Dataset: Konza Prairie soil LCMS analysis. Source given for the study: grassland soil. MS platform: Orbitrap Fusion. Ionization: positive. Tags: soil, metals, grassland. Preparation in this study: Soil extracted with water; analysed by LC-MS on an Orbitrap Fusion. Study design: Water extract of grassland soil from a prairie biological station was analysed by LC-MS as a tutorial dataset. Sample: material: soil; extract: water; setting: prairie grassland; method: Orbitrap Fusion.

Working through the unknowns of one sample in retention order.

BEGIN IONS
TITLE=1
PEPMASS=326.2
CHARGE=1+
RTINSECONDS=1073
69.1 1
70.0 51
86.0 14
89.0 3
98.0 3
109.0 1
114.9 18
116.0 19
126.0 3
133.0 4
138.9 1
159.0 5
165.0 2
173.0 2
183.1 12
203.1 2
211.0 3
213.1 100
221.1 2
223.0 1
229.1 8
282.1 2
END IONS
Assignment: Best ion formula, uncertain: C16H28N3O4+. A better scan would help confirm this.

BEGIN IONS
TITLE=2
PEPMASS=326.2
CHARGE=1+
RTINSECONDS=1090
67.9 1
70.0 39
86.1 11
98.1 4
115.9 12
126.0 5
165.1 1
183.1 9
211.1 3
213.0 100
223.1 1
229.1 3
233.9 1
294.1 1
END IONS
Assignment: Best ion formula, uncertain: C16H28N3O4+. A better scan would help confirm this.

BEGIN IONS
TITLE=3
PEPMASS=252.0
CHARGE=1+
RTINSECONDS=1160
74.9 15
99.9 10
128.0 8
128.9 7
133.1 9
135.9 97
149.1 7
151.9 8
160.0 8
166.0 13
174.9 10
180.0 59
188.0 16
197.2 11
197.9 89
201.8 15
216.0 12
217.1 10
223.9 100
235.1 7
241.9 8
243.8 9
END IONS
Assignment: Reads as inorganic or metal-containing ion.

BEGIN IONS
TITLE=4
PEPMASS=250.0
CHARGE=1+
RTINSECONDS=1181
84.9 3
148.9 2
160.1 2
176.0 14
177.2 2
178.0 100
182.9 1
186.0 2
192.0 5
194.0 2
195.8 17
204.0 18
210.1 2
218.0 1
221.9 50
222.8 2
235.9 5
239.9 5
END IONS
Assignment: Reads as inorganic or metal-containing ion.

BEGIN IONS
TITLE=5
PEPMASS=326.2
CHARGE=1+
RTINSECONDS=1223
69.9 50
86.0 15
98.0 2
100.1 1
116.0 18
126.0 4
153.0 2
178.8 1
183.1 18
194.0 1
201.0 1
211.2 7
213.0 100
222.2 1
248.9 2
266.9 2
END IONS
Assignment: Best ion formula, uncertain: C16H28N3O4+. A better scan would help confirm this.

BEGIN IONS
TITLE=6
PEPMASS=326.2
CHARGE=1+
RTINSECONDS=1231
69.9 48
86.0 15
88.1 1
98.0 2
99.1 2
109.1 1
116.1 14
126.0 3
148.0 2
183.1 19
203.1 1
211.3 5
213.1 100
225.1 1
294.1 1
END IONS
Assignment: Ion C16H28N3O4+, likely [M+H]+ of C16H27N3O4; structure open.
Chance of each structure for C16H27N3O4 [M+H]+: Ile-Pro-Pro, CCC(C)C(N)C(=O)N1CCCC1C(=O)N1CCCC1C(=O)O: 0.46; Leu-Pro-Pro, CC(C)CC(N)C(=O)N1CCCC1C(=O)N1CCCC1C(=O)O: 0.13; other: 0.41

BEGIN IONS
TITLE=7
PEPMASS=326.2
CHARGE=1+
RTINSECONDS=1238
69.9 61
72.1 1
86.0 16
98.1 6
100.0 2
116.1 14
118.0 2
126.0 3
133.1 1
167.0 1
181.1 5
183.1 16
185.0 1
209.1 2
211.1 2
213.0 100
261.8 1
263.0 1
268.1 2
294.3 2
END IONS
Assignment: Best ion formula, uncertain: C16H28N3O4+. A better scan would help confirm this.

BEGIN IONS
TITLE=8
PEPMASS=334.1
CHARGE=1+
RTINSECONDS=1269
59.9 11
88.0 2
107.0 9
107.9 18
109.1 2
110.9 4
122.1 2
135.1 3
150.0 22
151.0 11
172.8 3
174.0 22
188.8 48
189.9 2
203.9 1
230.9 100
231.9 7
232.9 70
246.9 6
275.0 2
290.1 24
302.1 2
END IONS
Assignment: Reads as inorganic or metal-containing ion.
